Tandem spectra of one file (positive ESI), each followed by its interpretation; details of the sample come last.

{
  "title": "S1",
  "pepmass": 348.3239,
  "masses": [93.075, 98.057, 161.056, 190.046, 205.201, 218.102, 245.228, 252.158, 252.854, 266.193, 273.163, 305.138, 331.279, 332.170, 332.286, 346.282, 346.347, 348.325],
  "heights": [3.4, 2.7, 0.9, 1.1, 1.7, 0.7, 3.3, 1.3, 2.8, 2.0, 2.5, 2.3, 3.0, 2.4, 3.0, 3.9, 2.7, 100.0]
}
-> Best ion formula, uncertain: C21H43NNaO+. This ion alone may not settle the call. Eluted at 8.2 min.

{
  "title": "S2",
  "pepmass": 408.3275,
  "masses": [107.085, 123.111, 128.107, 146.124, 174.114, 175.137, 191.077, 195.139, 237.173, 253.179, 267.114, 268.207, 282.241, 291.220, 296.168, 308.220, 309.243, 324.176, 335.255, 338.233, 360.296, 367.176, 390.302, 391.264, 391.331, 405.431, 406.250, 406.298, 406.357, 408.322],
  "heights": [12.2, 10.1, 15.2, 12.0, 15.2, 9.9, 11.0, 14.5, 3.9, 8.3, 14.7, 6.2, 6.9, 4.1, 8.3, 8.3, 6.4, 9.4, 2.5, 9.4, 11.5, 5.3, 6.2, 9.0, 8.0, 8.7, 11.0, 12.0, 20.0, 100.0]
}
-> Best ion formula, uncertain: C26H43NNaO+. This ion alone may not settle the call. Eluted at 8.2 min.

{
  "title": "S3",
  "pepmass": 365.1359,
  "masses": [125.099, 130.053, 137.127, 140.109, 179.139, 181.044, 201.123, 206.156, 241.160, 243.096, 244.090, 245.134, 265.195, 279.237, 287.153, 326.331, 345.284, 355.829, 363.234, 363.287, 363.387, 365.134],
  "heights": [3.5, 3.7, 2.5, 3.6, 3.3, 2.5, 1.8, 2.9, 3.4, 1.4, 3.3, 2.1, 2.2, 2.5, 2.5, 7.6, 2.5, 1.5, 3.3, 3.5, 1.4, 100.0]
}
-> Best ion formula, uncertain: C20H22NaO5+. This ion alone may not settle the call. Eluted at 8.2 min.

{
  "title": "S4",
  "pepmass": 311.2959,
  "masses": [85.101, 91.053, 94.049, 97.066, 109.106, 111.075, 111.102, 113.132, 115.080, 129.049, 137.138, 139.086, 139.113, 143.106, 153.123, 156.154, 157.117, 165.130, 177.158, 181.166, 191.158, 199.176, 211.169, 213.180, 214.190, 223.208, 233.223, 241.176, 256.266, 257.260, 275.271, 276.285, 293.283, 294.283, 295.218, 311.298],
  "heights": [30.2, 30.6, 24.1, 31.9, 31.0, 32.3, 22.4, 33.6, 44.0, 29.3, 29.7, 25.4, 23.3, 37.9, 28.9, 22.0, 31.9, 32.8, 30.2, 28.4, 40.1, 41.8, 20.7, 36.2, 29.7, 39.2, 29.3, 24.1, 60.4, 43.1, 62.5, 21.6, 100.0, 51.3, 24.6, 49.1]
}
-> Best ion formula, uncertain: C20H39O2+. Much of the strong signal is not assigned to this ion. Eluted at 8.2 min.

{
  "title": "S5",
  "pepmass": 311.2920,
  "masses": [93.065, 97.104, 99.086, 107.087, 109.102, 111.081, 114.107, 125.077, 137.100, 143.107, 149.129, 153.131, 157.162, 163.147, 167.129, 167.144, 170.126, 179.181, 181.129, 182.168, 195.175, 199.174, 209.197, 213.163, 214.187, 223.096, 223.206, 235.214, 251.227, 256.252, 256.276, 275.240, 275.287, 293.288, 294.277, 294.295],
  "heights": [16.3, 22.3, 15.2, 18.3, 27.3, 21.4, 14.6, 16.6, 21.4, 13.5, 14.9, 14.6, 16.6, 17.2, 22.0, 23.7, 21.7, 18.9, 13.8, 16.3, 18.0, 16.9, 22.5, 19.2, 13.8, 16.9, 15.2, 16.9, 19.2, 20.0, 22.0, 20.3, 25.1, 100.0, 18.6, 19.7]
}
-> Best ion formula, uncertain: C20H39O2+. This scan alone may not settle the call. Much of the strong signal is not assigned to this ion. Eluted at 8.3 min.

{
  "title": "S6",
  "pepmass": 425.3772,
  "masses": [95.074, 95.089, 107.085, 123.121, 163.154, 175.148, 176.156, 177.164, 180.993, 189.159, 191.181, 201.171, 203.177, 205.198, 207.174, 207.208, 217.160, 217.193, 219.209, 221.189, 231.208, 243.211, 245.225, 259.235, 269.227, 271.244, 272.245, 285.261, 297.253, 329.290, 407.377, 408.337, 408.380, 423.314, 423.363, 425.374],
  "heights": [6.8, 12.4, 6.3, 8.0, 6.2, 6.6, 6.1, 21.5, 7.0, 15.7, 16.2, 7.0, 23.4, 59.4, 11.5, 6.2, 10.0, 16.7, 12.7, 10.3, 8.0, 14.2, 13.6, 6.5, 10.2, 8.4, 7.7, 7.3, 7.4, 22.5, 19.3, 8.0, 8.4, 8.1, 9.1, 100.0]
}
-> The ion is C30H49O+. Eluted at 8.3 min.

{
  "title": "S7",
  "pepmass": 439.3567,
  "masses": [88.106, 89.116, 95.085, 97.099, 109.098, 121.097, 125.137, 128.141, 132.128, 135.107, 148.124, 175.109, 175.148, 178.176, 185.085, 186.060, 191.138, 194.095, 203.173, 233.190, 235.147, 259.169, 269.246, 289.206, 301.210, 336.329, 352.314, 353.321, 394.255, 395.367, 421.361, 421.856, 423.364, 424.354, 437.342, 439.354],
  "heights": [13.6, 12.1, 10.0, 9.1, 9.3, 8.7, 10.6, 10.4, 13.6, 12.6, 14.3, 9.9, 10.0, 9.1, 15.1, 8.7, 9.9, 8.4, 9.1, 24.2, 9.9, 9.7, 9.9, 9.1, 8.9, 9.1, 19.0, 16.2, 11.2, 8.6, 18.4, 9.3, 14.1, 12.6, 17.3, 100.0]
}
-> Best ion formula, uncertain: C30H47O2+. Eluted at 8.3 min.

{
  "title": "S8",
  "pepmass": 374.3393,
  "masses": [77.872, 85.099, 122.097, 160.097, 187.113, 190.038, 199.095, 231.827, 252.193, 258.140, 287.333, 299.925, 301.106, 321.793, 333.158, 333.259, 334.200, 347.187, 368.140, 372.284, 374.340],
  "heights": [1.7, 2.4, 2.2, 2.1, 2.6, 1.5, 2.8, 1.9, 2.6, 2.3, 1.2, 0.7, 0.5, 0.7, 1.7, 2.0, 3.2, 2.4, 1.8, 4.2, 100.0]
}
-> Best ion formula, uncertain: C25H44NO+. This scan alone may not settle the call. Eluted at 8.3 min.

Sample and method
Species: Homo sapiens
MS platform: maXis
Sample metadata: clinical group: deceased; method: reverse phase C18, positive ESI, maXis II; extract: 80% methanol; treatment: decomposition of donor body outdoors; material: skin swab
Dataset: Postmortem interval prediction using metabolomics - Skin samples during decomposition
